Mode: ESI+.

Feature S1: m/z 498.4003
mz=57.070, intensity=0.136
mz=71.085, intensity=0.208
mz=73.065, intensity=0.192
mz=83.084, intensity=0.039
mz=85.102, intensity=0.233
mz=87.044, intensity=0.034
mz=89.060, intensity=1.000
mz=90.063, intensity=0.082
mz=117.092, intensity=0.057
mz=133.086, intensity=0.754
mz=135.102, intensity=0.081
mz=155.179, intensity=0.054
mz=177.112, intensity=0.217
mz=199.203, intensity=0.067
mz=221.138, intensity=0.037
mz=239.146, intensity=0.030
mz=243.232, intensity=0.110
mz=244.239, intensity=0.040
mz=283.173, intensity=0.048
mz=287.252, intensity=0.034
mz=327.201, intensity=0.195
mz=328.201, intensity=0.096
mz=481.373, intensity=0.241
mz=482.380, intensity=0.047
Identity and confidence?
Tentatively CCCCCCCCCCCOCCOCCOCCOCCOCCOCCOCCO or a related isomer (C25H52O8, [M+NH4]+). Confidence 0.54. Retention time: 148 s.
Ranked candidates for C25H52O8 [M+NH4]+: CCCCCCCCCCCOCCOCCOCCOCCOCCOCCOCCO, p=54%; other, p=46%
Peaks: 57.070 C4H9+; 71.085 C5H11+; 73.065 C4H9O+; 85.102 C6H13+; 89.060 C4H9O2+; 117.092 C6H13O2+; 133.086 C6H13O3+; 135.102 C6H15O3+; 155.179 C11H23+; 177.112 C8H17O4+; 199.203 C13H27O+; 243.232 C15H31O2+; 283.173 C12H27O7+; 327.201 C14H31O8+; 481.373 C25H53O8+ (NH3 lost)

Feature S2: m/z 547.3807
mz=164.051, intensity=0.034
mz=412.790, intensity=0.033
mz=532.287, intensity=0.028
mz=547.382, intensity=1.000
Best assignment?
The ion is C27H56NaO9+. This ion alone may not settle the call. Retention time: 148 s.

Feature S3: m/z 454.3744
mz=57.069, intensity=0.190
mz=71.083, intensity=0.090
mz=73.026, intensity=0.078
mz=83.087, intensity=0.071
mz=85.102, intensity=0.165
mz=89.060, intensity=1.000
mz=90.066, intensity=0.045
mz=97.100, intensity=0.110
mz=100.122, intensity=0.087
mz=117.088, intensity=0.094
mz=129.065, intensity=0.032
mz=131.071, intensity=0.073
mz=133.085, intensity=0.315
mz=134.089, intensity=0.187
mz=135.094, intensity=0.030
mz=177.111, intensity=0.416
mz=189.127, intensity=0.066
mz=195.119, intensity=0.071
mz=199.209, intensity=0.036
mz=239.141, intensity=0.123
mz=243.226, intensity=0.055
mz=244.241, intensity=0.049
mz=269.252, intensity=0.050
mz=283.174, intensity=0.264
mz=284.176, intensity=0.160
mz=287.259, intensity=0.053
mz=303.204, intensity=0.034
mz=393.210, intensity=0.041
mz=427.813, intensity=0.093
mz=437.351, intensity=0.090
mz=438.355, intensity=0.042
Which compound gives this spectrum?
Tentatively CCCCCCCCCCCOCCOCCOCCOCCOCCOCCO or a related isomer (C23H48O7, [M+NH4]+). Likely class: Organooxygen compounds. Confidence 0.62. Retention time: 149 s.
Ranked candidates for C23H48O7 [M+NH4]+: CCCCCCCCCCCOCCOCCOCCOCCOCCOCCO, p=62%; other, p=38%
Peaks: 57.069 C4H9+; 83.087 C6H11+; 85.102 C6H13+; 89.060 C4H9O2+; 97.100 C7H13+; 131.071 C6H11O3+; 133.085 C6H13O3+; 177.111 C8H17O4+; 189.127 C13H17O+; 283.174 C12H27O7+

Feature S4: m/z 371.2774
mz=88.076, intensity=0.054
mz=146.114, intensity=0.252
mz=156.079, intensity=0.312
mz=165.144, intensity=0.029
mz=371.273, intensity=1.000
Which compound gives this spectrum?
The ion is C19H40NaO5+. This ion alone may not settle the call. Retention time: 150 s.

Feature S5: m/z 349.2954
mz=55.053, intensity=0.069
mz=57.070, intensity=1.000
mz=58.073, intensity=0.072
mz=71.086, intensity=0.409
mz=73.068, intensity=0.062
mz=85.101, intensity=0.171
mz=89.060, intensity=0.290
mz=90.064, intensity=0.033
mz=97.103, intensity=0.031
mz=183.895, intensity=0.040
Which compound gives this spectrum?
Tentatively 2-[2-[2-(2-undecoxyethoxy)ethoxy]ethoxy]ethanol, CCCCCCCCCCCOCCOCCOCCOCCO or a related isomer (C19H40O5, [M+H]+). Confidence 0.65. Retention time: 150 s.
Ranked candidates for C19H40O5 [M+H]+: 2-[2-[2-(2-undecoxyethoxy)ethoxy]ethoxy]ethanol, CCCCCCCCCCCOCCOCCOCCOCCO, p=65%; other, p=35%
Peaks: 55.053 C4H7+; 57.070 C4H9+; 71.086 C5H11+; 85.101 C6H13+

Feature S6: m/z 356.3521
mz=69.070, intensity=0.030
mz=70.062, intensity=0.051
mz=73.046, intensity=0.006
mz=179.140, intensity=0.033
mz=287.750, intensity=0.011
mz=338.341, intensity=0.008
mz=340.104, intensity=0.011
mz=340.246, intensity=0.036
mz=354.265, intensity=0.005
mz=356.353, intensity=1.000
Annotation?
Ion formula probably C22H46NO2+. Retention time: 155 s.

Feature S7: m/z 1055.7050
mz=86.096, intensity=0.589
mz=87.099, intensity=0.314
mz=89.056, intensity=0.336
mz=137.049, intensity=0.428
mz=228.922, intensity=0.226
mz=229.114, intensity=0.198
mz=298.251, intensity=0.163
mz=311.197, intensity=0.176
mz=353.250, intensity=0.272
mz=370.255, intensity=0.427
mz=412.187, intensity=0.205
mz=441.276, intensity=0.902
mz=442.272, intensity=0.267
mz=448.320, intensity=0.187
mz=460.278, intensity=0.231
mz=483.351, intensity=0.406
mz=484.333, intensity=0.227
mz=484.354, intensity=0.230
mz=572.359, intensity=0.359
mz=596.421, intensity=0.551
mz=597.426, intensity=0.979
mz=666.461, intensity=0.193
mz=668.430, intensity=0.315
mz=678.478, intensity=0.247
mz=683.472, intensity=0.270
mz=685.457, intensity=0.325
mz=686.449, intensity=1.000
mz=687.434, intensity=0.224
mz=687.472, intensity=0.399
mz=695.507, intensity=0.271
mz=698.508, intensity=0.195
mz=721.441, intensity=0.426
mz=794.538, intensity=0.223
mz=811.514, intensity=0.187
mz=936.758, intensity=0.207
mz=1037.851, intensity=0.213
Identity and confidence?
Tentatively CC(C)CCCCCCCCCC(O)CC(=O)NC(CCC(=O)O)C(=O)NC(CC(C)C)C(=O)NC(CC(C)C)C(=O)NC(C(=O)NC(CC(=O)O)C(=O)NC(CC(C)C)C(=O)NC(CC(C)C)C(=O)O)C(C)C or a related isomer (C53H95N7O14, [M+H]+). The selected precursor is its M+1 isotope peak. Confidence 0.52. Retention time: 157 s.

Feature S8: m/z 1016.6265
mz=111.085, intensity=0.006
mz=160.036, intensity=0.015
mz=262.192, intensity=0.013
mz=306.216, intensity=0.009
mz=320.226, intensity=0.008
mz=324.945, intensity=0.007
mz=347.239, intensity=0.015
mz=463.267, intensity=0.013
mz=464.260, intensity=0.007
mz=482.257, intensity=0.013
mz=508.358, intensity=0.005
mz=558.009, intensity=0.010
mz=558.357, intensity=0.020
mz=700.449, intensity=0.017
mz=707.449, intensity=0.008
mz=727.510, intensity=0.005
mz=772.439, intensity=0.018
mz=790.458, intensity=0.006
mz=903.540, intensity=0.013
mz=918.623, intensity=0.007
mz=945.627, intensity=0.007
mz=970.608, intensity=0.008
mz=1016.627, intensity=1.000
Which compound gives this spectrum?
Likely formula C50H87N7O13 ([M+Na]+, ion C50H87N7NaO13+). This scan alone may not settle the call. Confidence 0.76. Retention time: 160 s.
Ranked candidates for C50H87N7O13 [M+Na]+: Lipopeptide NO, CC(C)CCCCCCC1CC(=O)NC(CCC(=O)O)C(=O)NC(CC(C)C)C(=O)NC(CC(C)C)C(=O)NC(C(C)C)C(=O)NC(CC(=O)O)C(=O)NC(CC(C)C)C(=O)NC(CC(C)C)C(=O)O1, p=33%; CCCCCCCCCC1CC(=O)NC(CCC(=O)O)C(=O)NC(CC(C)C)C(=O)NC(CC(C)C)C(=O)NC(C(C)C)C(=O)NC(CC(=O)O)C(=O)NC(CC(C)C)C(=O)NC(CC(C)C)C(=O)O1, p=13%; other, p=54%
Peaks: 262.192 C15H24N3O+; 320.226 C13H30N5O4+; 1016.627 C50H87N7NaO13+ precursor

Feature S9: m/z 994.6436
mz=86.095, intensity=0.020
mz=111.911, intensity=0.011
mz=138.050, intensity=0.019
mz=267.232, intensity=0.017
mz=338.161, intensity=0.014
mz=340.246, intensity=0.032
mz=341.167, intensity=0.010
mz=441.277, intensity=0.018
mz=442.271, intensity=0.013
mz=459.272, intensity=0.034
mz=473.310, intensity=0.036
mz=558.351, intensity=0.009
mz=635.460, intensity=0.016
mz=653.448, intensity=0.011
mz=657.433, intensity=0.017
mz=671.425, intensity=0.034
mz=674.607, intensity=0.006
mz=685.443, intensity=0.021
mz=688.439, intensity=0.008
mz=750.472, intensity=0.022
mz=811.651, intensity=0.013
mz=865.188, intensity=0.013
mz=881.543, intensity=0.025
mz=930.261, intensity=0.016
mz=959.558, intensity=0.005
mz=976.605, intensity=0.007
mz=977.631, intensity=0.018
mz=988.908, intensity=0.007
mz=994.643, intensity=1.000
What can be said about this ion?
Ion formula probably C50H88N7O13+. This scan alone may not settle the call. Confidence 0.72. Retention time: 160 s.
Ranked candidates for C50H87N7O13 [M+H]+: CCCCCCCCCC1CC(=O)NC(CCC(=O)O)C(=O)NC(CC(C)C)C(=O)NC(CC(C)C)C(=O)NC(C(C)C)C(=O)NC(CC(=O)O)C(=O)NC(CC(C)C)C(=O)NC(CC(C)C)C(=O)O1, p=13%; Lipopeptide NO, CC(C)CCCCCCC1CC(=O)NC(CCC(=O)O)C(=O)NC(CC(C)C)C(=O)NC(CC(C)C)C(=O)NC(C(C)C)C(=O)NC(CC(=O)O)C(=O)NC(CC(C)C)C(=O)NC(CC(C)C)C(=O)O1, p=8%; other, p=79%
Peaks: 86.095 C5H12N+; 267.232 C17H31O2+; 994.643 C50H88N7O13+ precursor

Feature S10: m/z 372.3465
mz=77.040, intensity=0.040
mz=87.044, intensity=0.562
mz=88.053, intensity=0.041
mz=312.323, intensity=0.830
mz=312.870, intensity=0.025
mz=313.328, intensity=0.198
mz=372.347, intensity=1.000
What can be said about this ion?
Likely formula C22H45NO3 ([M+H]+, ion C22H46NO3+). Confidence 0.77. Retention time: 160 s.
Ranked candidates for C22H45NO3 [M+H]+: CCCCCCCCCCCCCCCCN(CCO)CCOC(C)=O (in silico), p=17%; other, p=83%
Peaks: 87.044 C4H7O2+; 312.323 C20H42NO+ (C2H4O2 lost); 372.347 C22H46NO3+ precursor

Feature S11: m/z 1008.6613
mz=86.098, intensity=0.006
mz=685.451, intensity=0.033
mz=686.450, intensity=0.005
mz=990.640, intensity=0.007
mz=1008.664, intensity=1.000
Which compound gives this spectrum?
Tentatively CCC(C)CCCCCCC1CC(=O)NC(CCC(=O)O)C(=O)NC(CC(C)C)C(=O)NC(CC(C)C)C(=O)NC(C(C)C)C(=O)NC(CC(=O)O)C(=O)NC(CC(C)C)C(=O)NC(CC(C)C)C(=O)O1 or a related isomer (C51H89N7O13, [M+H]+). This scan alone may not settle the call. Confidence 0.51. Retention time: 161 s.
Ranked candidates for C51H89N7O13 [M+H]+: Surfactin A, CC(C)CCCCCCCC1CC(=O)NC(CCC(=O)O)C(=O)NC(CC(C)C)C(=O)NC(CC(C)C)C(=O)NC(C(C)C)C(=O)NC(CC(=O)O)C(=O)NC(CC(C)C)C(=O)NC(CC(C)C)C(=O)O1, p=30%; CCC(C)CCCCCCC1CC(=O)NC(CCC(=O)O)C(=O)NC(CC(C)C)C(=O)NC(CC(C)C)C(=O)NC(C(C)C)C(=O)NC(CC(=O)O)C(=O)NC(CC(C)C)C(=O)NC(CC(C)C)C(=O)O1, p=16%; CC(C)CCCCCCCCC1CC(=O)NC(CCC(=O)O)C(=O)NC(CC(C)C)C(=O)NC(CC(C)C)C(=O)NC(C(C)C)C(=O)NC(CC(=O)O)C(=O)NC(CC(C)C)C(=O)NC(C(C)C)C(=O)O1, p=3%; other, p=51%
Peaks: 990.640 C51H88N7O12+ (H2O lost); 1008.664 C51H90N7O13+ precursor

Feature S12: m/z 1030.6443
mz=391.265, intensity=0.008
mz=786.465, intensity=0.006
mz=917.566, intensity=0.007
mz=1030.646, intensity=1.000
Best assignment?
Tentatively Surfactin A, CC(C)CCCCCCCC1CC(=O)NC(CCC(=O)O)C(=O)NC(CC(C)C)C(=O)NC(CC(C)C)C(=O)NC(C(C)C)C(=O)NC(CC(=O)O)C(=O)NC(CC(C)C)C(=O)NC(CC(C)C)C(=O)O1 or a related isomer (C51H89N7O13, [M+Na]+). This scan alone may not settle the call. Confidence 0.52. Retention time: 164 s.
Ranked candidates for C51H89N7O13 [M+Na]+: Surfactin A, CC(C)CCCCCCCC1CC(=O)NC(CCC(=O)O)C(=O)NC(CC(C)C)C(=O)NC(CC(C)C)C(=O)NC(C(C)C)C(=O)NC(CC(=O)O)C(=O)NC(CC(C)C)C(=O)NC(CC(C)C)C(=O)O1, p=52%; CCC(C)CCCCCCC1CC(=O)NC(CCC(=O)O)C(=O)NC(CC(C)C)C(=O)NC(CC(C)C)C(=O)NC(C(C)C)C(=O)NC(CC(=O)O)C(=O)NC(CC(C)C)C(=O)NC(CC(C)C)C(=O)O1, p=10%; other, p=38%

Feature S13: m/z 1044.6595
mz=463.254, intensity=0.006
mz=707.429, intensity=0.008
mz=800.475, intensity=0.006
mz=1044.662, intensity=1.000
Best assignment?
Likely Surfactin B, CC(C)CCCCCCCCC1CC(=O)NC(CCC(=O)O)C(=O)NC(CC(C)C)C(=O)NC(CC(C)C)C(=O)NC(C(C)C)C(=O)NC(CC(=O)O)C(=O)NC(CC(C)C)C(=O)NC(CC(C)C)C(=O)O1 or a close isomer (C52H91N7O13, [M+Na]+). Likely class: Peptidomimetics. Confidence 0.75. Retention time: 165 s.
Ranked candidates for C52H91N7O13 [M+Na]+: Surfactin B, CC(C)CCCCCCCCC1CC(=O)NC(CCC(=O)O)C(=O)NC(CC(C)C)C(=O)NC(CC(C)C)C(=O)NC(C(C)C)C(=O)NC(CC(=O)O)C(=O)NC(CC(C)C)C(=O)NC(CC(C)C)C(=O)O1, p=75%; other, p=25%

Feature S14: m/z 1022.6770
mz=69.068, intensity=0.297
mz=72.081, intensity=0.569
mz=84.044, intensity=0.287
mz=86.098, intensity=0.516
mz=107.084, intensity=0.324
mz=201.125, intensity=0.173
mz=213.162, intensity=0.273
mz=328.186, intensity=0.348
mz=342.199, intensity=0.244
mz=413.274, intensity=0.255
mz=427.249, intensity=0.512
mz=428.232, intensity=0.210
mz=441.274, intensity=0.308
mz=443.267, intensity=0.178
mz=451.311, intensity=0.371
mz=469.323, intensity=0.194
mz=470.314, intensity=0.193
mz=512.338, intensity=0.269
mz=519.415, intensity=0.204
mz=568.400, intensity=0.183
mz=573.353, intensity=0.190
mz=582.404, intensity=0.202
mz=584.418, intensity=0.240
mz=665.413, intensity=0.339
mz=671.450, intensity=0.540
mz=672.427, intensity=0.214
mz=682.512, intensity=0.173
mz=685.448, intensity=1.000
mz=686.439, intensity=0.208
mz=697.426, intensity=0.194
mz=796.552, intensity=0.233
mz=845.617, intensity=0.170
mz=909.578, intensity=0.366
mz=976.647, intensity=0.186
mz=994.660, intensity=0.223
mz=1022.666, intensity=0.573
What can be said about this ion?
Likely Surfactin B, CC(C)CCCCCCCCC1CC(=O)NC(CCC(=O)O)C(=O)NC(CC(C)C)C(=O)NC(CC(C)C)C(=O)NC(C(C)C)C(=O)NC(CC(=O)O)C(=O)NC(CC(C)C)C(=O)NC(CC(C)C)C(=O)O1 or a close isomer (C52H91N7O13, [M+H]+). Likely class: Peptidomimetics. This scan alone may not settle the call. Confidence 0.89. Retention time: 169 s.
Ranked candidates for C52H91N7O13 [M+H]+: Surfactin B, CC(C)CCCCCCCCC1CC(=O)NC(CCC(=O)O)C(=O)NC(CC(C)C)C(=O)NC(CC(C)C)C(=O)NC(C(C)C)C(=O)NC(CC(=O)O)C(=O)NC(CC(C)C)C(=O)NC(CC(C)C)C(=O)O1, p=18%; CCC(C)C1NC(=O)C(CC(C)C)NC(=O)C(CC(=O)O)NC(=O)C(C(C)C)NC(=O)C(CC(C)C)NC(=O)C(CC(C)C)NC(=O)C(CCC(=O)O)NC(=O)CC(CCCCCCCCC(C)C)OC1=O, p=12%; Surfactin, CCCCCCCCCCCC1CC(=O)NC(CCC(=O)O)C(=O)NC(CC(C)C)C(=O)NC(CC(C)C)C(=O)NC(C(C)C)C(=O)NC(CC(=O)O)C(=O)NC(CC(C)C)C(=O)NC(CC(C)C)C(=O)O1, p=6%; COC(=O)CC1NC(=O)C(C(C)C)NC(=O)C(CC(C)C)NC(=O)C(CC(C)C)NC(=O)C(CCC(=O)O)NC(=O)CC(CCCCCCCCC(C)C)OC(=O)C(C(C)C)NC(=O)C(CC(C)C)NC1=O, p=3%; CCC(C)CCCCCCCC1CC(=O)NC(CCC(=O)O)C(=O)NC(CC(C)C)C(=O)NC(CC(C)C)C(=O)NC(C(C)C)C(=O)NC(CC(=O)O)C(=O)NC(CC(C)C)C(=O)NC(CC(C)C)C(=O)O1, p=3%; other, p=58%
Peaks: 69.068 C5H9+; 72.081 C4H10N+; 84.044 C4H6NO+; 86.098 C5H12N+; 107.084 C8H11+; 213.162 C16H21+; 1022.666 C52H92N7O13+ precursor

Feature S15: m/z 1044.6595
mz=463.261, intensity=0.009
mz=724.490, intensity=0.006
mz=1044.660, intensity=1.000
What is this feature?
Likely Surfactin B, CC(C)CCCCCCCCC1CC(=O)NC(CCC(=O)O)C(=O)NC(CC(C)C)C(=O)NC(CC(C)C)C(=O)NC(C(C)C)C(=O)NC(CC(=O)O)C(=O)NC(CC(C)C)C(=O)NC(CC(C)C)C(=O)O1 or a close isomer (C52H91N7O13, [M+Na]+). Likely class: Peptidomimetics. This scan alone may not settle the call. Confidence 0.74. Retention time: 172 s.

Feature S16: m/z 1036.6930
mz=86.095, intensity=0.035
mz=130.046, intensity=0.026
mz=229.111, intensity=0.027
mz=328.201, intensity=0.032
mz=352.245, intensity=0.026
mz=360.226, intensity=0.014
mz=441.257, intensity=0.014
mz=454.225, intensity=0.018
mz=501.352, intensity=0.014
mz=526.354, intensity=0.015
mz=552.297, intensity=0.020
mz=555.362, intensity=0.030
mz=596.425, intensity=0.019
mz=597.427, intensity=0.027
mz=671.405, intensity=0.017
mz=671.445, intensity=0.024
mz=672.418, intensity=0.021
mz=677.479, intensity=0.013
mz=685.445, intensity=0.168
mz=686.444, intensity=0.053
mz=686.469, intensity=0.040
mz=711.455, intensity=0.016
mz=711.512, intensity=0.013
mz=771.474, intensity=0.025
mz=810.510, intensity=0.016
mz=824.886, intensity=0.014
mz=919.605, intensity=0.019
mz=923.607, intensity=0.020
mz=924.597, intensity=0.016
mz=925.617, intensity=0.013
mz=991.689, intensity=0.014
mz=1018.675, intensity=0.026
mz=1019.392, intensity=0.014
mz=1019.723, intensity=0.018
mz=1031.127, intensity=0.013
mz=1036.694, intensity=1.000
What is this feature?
Likely formula C53H93N7O13 ([M+H]+, ion C53H94N7O13+). Likely class: Peptidomimetics. Confidence 0.75. Retention time: 175 s.
Peaks: 86.095 C5H12N+; 328.201 C19H26N3O2+; 1018.675 C53H92N7O12+ (H2O lost); 1036.694 C53H94N7O13+ precursor

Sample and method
Species: Antarctic bacteria
Instrument: Agilent QTOF
Preparation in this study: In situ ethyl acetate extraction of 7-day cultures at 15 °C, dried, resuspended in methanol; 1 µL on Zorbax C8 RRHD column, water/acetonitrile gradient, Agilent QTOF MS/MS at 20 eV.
Run details: medium: ISP2; treatment: untreated control
Study: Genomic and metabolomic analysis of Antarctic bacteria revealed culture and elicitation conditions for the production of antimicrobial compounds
Tags: Metabolome, Antarctic, Bacteria
